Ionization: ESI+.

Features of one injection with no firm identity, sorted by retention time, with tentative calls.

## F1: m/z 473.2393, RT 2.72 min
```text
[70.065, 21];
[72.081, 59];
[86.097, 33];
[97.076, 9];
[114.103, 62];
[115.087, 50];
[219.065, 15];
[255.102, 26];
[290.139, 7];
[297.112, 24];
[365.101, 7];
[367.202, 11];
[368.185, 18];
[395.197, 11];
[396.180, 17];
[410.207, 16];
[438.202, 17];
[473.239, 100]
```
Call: C24H33N4O6+; most likely C24H32N4O6 as [M+H]+. No structure assigned. A better scan would help confirm this. Confidence 0.78.
Assigned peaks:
  70.065 C4H8N+
  72.081 C4H10N+
  86.097 C5H12N+
  97.076 C5H9N2+
  114.103 C5H12N3+
  115.087 C5H11N2O+
  219.065 C12H11O4+
  255.102 C16H15O3+
  290.139 C16H20NO4+
  297.112 C18H17O4+
  367.202 C22H27N2O3+
  368.185 C22H26NO4+
  395.197 C23H27N2O4+ loss of CH6N2O2
  410.207 C23H28N3O4+ loss of CH5NO2
  438.202 C24H28N3O5+ loss of H2O + NH3
  473.239 C24H33N4O6+ precursor

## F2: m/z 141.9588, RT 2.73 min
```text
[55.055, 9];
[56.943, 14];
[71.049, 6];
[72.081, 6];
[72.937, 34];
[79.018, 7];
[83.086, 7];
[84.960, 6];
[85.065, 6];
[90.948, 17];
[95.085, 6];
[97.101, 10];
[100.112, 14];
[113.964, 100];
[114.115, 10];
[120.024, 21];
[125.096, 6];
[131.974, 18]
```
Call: Likely inorganic or metal-containing ion. Confidence 0.80.

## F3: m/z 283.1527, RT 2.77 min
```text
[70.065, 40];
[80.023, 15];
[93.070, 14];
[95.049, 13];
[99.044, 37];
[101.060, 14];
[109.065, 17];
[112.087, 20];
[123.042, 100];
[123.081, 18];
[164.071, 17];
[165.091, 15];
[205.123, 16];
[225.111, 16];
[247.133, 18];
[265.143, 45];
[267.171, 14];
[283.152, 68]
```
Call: Precursor loses H2O to 265.143, 2 H2O to 247.133. Small ions: 165.091 C10H13O2+, 123.081 C8H11O+, 112.087 C5H10N3+, 109.065 C7H9O+, 101.060 C5H9O2+, 99.044 C5H7O2+, 95.049 C6H7O+, 93.070 C7H9+, 70.065 C4H8N+. Formula: undetermined. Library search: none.

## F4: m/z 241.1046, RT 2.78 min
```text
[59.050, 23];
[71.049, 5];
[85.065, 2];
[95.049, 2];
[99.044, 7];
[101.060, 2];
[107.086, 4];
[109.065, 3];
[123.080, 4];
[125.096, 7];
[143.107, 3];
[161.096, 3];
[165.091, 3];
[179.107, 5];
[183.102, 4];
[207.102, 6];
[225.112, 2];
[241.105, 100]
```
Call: Best ion formula, uncertain: C10H18NaO5+. Confidence 0.63.
Assigned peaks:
  59.050 C3H7O+
  71.049 C4H7O+
  85.065 C5H9O+
  95.049 C6H7O+
  99.044 C5H7O2+
  101.060 C5H9O2+
  107.086 C8H11+
  109.065 C7H9O+
  123.080 C8H11O+
  125.096 C8H13O+
  143.107 C8H15O2+ loss of C2H3NaO3
  165.091 C10H13O2+ loss of H5NaO3
  183.102 C10H15O3+ loss of H3NaO2
  241.105 C10H18NaO5+ precursor

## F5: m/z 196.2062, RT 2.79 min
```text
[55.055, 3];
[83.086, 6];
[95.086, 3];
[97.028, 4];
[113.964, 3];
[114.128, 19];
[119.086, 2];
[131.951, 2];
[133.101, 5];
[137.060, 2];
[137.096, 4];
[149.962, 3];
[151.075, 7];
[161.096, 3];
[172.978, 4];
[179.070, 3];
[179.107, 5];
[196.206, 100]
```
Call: [M+H]+ of C13H25N, probably N,N-Dicyclohexylmethylamine, CN(C1CCCCC1)C1CCCCC1.

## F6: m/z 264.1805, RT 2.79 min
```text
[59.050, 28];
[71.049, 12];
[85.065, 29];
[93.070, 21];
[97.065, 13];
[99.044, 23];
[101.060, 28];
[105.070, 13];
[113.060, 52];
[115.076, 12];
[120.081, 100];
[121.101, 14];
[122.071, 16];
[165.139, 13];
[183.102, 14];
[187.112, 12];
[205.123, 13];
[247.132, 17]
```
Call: Best ion formula, uncertain: C12H26NO5+. A better scan would help confirm this. Confidence 0.78.
Assigned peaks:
  59.050 C3H7O+
  71.049 C4H7O+
  85.065 C5H9O+
  93.070 C7H9+
  97.065 C6H9O+
  99.044 C5H7O2+
  101.060 C5H9O2+
  105.070 C8H9+
  113.060 C6H9O2+
  115.076 C6H11O2+
  121.101 C9H13+
  183.102 C10H15O3+ loss of C2H11NO2

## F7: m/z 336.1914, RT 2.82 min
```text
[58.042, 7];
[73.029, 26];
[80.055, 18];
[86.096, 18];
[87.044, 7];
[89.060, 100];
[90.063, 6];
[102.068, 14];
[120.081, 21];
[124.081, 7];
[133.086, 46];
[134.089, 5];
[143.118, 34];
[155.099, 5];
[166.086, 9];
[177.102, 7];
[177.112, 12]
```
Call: Tentatively Gly-Leu-Phe, CC(C)CC(NC(=O)CN)C(=O)NC(Cc1ccccc1)C(=O)O or a related isomer (C17H25N3O4, [M+H]+). Confidence 0.51.
Possible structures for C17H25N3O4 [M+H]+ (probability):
  0.23 Gly-Leu-Phe, CC(C)CC(NC(=O)CN)C(=O)NC(Cc1ccccc1)C(=O)O
  0.05 Gly-Ile-Phe, CCC(C)C(NC(=O)CN)C(=O)NC(Cc1ccccc1)C(=O)O
  0.03 Leu-Gly-Phe, CC(C)CC(N)C(=O)NCC(=O)NC(Cc1ccccc1)C(=O)O
  0.69 not listed
Assigned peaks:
  73.029 C3H5O2+
  86.096 C5H12N+
  87.044 C4H7O2+
  120.081 C8H10N+
  143.118 C7H15N2O+
  166.086 C9H12NO2+
  177.102 C10H13N2O+

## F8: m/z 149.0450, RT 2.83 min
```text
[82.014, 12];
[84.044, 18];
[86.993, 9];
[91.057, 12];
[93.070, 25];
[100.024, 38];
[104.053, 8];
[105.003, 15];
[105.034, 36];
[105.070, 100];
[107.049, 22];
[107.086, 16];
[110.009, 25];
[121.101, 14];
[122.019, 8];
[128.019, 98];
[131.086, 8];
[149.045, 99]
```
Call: Small ions: 84.044 C4H6NO+. Formula: undetermined. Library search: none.
